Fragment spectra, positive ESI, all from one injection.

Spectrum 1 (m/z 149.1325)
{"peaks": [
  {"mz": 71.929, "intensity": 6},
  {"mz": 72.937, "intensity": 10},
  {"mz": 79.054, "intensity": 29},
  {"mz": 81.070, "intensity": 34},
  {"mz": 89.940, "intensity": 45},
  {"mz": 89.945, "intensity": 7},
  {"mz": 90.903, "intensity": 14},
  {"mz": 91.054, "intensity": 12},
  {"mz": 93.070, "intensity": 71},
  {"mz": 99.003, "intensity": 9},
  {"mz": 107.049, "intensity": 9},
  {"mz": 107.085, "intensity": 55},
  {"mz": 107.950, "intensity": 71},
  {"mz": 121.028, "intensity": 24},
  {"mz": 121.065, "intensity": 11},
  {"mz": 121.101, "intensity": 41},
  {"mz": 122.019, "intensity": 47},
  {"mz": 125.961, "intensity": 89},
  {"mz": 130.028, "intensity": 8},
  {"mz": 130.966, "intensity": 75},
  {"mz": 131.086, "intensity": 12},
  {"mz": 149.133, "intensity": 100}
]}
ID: Composition C11H17+; not identified further. Eluted at 2.7 min.

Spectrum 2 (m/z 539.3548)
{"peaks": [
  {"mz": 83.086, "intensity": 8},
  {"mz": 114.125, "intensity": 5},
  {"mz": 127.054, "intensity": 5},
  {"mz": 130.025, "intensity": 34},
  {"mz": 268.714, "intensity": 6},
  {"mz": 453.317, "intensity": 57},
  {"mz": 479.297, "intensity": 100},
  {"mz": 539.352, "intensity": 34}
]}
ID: Ion formula probably C26H47N6O6+. Eluted at 5.4 min.
Peak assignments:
- 83.086 C6H11+
- 127.054 C10H7+
- 130.025 C3H4N3O3+
- 453.317 C22H41N6O4+ loss of C4H6O2
- 479.297 C23H39N6O5+ loss of C3H8O
- 539.352 C26H47N6O6+ (precursor)

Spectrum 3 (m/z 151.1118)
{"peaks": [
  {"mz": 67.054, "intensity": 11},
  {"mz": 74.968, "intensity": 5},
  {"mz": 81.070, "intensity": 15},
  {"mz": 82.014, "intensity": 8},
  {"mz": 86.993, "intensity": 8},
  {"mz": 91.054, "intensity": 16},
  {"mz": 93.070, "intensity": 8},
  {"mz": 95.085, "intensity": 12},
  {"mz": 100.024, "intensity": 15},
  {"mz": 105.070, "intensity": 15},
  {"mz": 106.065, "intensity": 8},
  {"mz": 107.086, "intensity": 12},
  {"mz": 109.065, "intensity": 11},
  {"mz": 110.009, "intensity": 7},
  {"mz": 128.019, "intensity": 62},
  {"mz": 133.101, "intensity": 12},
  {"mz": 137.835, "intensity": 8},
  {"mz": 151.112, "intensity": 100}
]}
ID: Composition C10H15O+; not identified further. Eluted at 3.2 min.

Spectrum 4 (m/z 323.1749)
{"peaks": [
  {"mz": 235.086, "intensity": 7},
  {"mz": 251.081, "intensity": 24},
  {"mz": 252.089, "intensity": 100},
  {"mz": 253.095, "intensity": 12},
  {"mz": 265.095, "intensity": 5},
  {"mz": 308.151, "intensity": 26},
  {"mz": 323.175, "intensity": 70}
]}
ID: Tentatively 1-(methylamino)-4-(pentylamino)anthracene-9,10-dione, CCCCCNc1ccc(NC)c2c1C(=O)c1ccccc1C2=O or a related isomer (C20H22N2O2, [M+H]+). Likely class: Anthracenes. Eluted at 7.5 min.
Peak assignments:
- 235.086 C15H11N2O+ loss of C5H12O
- 251.081 C15H11N2O2+ loss of C5H12
- 252.089 C15H12N2O2+•
- 308.151 C19H20N2O2+•
- 323.175 C20H23N2O2+ (precursor)
Ranked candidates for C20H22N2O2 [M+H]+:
- 0.13 1-(methylamino)-4-(pentylamino)anthracene-9,10-dione, CCCCCNc1ccc(NC)c2c1C(=O)c1ccccc1C2=O
- 0.87 something else

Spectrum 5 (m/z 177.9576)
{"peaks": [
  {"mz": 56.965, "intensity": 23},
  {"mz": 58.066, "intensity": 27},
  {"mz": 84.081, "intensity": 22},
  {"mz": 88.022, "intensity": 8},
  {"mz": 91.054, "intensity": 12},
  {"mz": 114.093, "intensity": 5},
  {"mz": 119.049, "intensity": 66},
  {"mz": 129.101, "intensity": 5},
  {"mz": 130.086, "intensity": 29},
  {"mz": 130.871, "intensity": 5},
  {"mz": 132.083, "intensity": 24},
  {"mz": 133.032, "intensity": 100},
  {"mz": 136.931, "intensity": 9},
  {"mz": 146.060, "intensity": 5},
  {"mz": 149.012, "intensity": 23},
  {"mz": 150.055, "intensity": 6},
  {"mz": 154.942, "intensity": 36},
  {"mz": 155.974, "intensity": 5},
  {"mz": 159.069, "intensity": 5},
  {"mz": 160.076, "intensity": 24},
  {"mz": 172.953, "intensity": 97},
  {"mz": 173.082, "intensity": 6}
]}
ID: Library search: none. No confident formula. Eluted at 0.5 min.

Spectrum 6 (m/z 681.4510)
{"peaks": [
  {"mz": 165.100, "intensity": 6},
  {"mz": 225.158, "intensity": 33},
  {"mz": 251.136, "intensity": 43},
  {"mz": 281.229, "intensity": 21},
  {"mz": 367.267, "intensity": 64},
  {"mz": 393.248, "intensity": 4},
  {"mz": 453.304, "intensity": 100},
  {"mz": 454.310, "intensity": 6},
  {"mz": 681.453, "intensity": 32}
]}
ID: Ion formula probably C32H62N6NaO8+. Eluted at 6.4 min.
Peak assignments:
- 165.100 C7H14N2NaO+
- 225.158 C10H22N2NaO2+
- 281.229 C10H29N6O3+
- 681.453 C32H62N6NaO8+ (precursor)

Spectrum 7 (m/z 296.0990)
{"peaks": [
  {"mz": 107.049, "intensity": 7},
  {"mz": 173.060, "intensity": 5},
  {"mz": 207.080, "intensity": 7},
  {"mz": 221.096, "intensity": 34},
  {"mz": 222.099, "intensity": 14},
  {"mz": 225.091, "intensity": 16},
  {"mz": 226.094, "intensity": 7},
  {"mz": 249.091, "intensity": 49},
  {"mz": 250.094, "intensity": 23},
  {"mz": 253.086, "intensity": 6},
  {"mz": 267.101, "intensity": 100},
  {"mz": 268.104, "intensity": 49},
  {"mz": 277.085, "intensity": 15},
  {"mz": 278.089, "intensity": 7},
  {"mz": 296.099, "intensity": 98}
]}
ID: Ion formula probably C18H15O4+. The selected precursor is its M+1 isotope peak. Eluted at 3.4 min.

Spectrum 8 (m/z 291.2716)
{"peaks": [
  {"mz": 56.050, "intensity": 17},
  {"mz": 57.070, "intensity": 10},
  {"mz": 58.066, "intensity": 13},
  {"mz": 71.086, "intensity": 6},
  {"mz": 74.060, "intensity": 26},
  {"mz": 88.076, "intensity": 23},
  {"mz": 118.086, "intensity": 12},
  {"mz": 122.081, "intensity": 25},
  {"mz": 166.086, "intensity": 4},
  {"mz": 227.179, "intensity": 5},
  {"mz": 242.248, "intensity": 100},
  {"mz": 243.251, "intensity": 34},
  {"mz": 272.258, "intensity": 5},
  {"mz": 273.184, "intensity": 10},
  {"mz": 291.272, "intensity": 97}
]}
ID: Ion formula probably C16H36NO3+. The selected precursor is its M+1 isotope peak. Eluted at 5.1 min.

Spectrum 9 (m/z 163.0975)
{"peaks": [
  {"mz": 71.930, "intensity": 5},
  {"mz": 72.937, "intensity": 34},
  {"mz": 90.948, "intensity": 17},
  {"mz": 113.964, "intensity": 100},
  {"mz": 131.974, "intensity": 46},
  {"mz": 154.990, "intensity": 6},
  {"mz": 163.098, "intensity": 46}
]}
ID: Ion formula probably C8H11N4+. The call may need more than this one scan. Some main peaks are unassigned, so the spectrum may be mixed. Eluted at 9.1 min.

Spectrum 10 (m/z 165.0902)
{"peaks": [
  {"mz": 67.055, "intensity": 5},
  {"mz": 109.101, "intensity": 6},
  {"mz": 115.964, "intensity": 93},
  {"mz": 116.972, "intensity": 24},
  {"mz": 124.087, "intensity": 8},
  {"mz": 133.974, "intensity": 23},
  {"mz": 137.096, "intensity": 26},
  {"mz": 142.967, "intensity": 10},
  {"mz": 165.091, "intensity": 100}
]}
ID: Ion formula probably C10H13O2+. A better scan would help confirm this. Some main peaks are unassigned, so the spectrum may be mixed. Eluted at 10.1 min.

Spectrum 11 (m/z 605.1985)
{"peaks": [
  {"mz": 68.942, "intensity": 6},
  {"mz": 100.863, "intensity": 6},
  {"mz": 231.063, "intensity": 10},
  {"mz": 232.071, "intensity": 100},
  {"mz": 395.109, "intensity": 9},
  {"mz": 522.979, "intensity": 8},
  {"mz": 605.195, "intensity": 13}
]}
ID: Ion formula probably C31H34NaO11+. Eluted at 4.4 min.
Peak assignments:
- 231.063 C11H12NaO4+
- 232.071 C11H13NaO4+•
- 395.109 C20H20NaO7+
- 605.195 C31H34NaO11+ (precursor)

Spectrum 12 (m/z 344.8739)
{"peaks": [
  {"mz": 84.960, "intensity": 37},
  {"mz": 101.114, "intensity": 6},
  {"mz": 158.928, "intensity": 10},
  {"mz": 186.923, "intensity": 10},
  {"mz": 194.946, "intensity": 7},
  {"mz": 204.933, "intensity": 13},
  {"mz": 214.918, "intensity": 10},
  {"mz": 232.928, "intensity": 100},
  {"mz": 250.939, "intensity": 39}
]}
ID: Likely inorganic or metal-containing ion. Eluted at 12.0 min.

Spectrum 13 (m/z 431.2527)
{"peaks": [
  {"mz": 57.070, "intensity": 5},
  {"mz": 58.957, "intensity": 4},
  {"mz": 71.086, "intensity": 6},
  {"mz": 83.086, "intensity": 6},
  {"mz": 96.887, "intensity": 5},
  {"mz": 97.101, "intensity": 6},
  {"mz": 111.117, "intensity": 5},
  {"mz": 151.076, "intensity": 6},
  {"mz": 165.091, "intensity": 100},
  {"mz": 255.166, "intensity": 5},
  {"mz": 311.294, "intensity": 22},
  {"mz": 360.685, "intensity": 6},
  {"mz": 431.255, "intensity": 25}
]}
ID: C20H41NaO6P+; most likely C20H41O6P as [M+Na]+. No structure assigned. Another ion of the same compound would help confirm this. Eluted at 7.5 min.
Peak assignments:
- 57.070 C4H9+
- 71.086 C5H11+
- 83.086 C6H11+
- 97.101 C7H13+
- 111.117 C8H15+
- 151.076 C9H11O2+
- 165.091 C10H13O2+
- 431.255 C20H41NaO6P+ (precursor)

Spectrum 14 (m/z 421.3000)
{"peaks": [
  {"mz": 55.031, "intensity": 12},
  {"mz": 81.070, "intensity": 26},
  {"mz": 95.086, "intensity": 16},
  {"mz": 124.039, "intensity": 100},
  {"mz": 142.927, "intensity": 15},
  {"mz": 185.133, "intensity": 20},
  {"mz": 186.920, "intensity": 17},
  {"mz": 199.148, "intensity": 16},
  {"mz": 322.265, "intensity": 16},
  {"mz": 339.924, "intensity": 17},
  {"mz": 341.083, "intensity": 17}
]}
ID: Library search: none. No confident formula. Fragments with one fitting formula: 124.039 C6H6NO2+, 95.086 C7H11+, 81.070 C6H9+. Eluted at 4.6 min.

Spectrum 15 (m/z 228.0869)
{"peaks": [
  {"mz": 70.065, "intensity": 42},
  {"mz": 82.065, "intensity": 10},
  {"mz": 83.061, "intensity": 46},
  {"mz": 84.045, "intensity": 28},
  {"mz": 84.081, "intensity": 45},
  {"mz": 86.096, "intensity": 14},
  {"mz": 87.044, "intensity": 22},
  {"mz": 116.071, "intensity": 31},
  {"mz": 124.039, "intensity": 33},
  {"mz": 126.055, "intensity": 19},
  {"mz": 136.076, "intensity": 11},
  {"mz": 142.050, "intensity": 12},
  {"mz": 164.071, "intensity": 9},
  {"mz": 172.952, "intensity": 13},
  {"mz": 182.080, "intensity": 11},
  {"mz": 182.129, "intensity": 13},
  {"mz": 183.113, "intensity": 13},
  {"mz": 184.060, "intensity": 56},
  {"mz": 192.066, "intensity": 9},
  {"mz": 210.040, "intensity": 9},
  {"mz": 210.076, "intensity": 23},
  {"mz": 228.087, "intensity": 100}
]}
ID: C10H14NO5+; most likely C10H13NO5 as [M+H]+. No structure assigned. Eluted at 0.4 min.
Peak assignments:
- 70.065 C4H8N+
- 82.065 C5H8N+
- 84.045 C4H6NO+
- 84.081 C5H10N+
- 87.044 C4H7O2+
- 116.071 C5H10NO2+
- 124.039 C6H6NO2+
- 126.055 C6H8NO2+
- 136.076 C8H10NO+ loss of C2H4O4
- 142.050 C6H8NO3+ loss of C4H6O2
- 164.071 C9H10NO2+ loss of CH2O2 + H2O
- 184.060 C8H10NO4+ loss of C2H4O
- 192.066 C10H10NO3+ loss of 2 H2O
- 210.076 C10H12NO4+ loss of H2O
- 228.087 C10H14NO5+ (precursor)

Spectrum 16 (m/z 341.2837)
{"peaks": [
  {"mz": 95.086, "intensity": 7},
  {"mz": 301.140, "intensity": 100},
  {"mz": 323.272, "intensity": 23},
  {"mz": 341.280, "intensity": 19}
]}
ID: Composition C24H37O+; not identified further. Some main peaks are unassigned, so the spectrum may be mixed. Eluted at 6.8 min.

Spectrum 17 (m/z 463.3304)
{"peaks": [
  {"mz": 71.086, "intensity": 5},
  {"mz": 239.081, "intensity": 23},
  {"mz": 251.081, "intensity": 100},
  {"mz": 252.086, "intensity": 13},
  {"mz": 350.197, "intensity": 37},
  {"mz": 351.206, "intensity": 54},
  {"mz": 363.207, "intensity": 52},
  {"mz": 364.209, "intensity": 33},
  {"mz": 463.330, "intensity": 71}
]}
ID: Tentatively 1,4-bis(octylamino)anthracene-9,10-dione, CCCCCCCCNc1ccc(NCCCCCCCC)c2c1C(=O)c1ccccc1C2=O or a related isomer (C30H42N2O2, [M+H]+). Likely class: Anthracenes. Eluted at 9.9 min.
Peak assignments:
- 71.086 C5H11+
- 239.081 C14H11N2O2+
- 251.081 C15H11N2O2+
- 350.197 C22H26N2O2+•
- 351.206 C22H27N2O2+
- 363.207 C23H27N2O2+
- 463.330 C30H43N2O2+ (precursor)
Ranked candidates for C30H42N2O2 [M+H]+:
- 0.26 1,4-bis(octylamino)anthracene-9,10-dione, CCCCCCCCNc1ccc(NCCCCCCCC)c2c1C(=O)c1ccccc1C2=O
- 0.26 1,4-bis(2-ethylhexylamino)anthracene-9,10-dione, CCCCC(CC)CNc1ccc(NCC(CC)CCCC)c2c1C(=O)c1ccccc1C2=O
- 0.48 something else

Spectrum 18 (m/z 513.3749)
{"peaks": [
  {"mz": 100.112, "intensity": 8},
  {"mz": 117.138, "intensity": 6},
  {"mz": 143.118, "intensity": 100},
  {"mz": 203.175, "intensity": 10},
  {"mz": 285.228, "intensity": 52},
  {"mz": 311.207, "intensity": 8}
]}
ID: Ion formula probably C25H49N6O5+. Another ion of the same compound would help confirm this. Eluted at 5.0 min.
Peak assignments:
- 100.112 C6H14N+
- 117.138 C6H17N2+
- 143.118 C7H15N2O+
- 203.175 C10H23N2O2+
- 285.228 C14H29N4O2+
- 311.207 C15H27N4O3+

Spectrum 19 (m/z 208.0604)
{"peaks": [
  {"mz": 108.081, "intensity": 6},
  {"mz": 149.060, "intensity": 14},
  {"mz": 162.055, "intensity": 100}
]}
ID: C10H10NO4+; most likely C10H9NO4 as [M+H]+. No structure assigned. Eluted at 0.7 min.
Peak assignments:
- 108.081 C7H10N+ loss of C3O4
- 149.060 C9H9O2+ loss of CHNO2
- 162.055 C9H8NO2+ loss of CH2O2

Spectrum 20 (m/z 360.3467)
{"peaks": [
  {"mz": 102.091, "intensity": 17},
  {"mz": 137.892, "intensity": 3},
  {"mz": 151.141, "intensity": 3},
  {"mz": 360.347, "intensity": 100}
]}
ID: Ion formula probably C21H46NO3+. Eluted at 5.7 min.
Peak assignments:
- 102.091 C5H12NO+
- 360.347 C21H46NO3+ (precursor)

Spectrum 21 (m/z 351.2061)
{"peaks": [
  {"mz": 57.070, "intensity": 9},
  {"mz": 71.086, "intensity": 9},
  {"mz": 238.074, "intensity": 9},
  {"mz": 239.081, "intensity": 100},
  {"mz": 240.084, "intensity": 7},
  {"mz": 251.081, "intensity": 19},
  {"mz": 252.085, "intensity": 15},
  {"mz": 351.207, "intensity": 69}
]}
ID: [M+H]+ of C22H26N2O2; probably 1,4-Bis(butylamino)anthracene-9,10-dione, CCCCNc1ccc(NCCCC)c2c1C(=O)c1ccccc1C2=O or a near isomer. Likely class: Anthracenes. Eluted at 7.8 min.
Peak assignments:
- 57.070 C4H9+
- 71.086 C5H11+
- 239.081 C14H11N2O2+
- 251.081 C15H11N2O2+
- 351.207 C22H27N2O2+ (precursor)
Ranked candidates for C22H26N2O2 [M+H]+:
- 0.17 1,4-Bis(butylamino)anthracene-9,10-dione, CCCCNc1ccc(NCCCC)c2c1C(=O)c1ccccc1C2=O
- 0.16 1-amino-4-(octylamino)anthracene-9,10-dione, CCCCCCCCNc1ccc(N)c2c1C(=O)c1ccccc1C2=O
- 0.67 something else

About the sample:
Organism or sample type: Mus musculus
MS platform: Q Exactive
This injection: sleep: ad libitum; treatment: MV; extract: methanol-water (1:1); time: post stress; latitude and longitude as deposited: 42.06 N, 87.67 W; material: stool; method: C18 reverse phase, positive mode, Q Exactive; strain: C57BL/6N
Title: ONR Primary - Stool
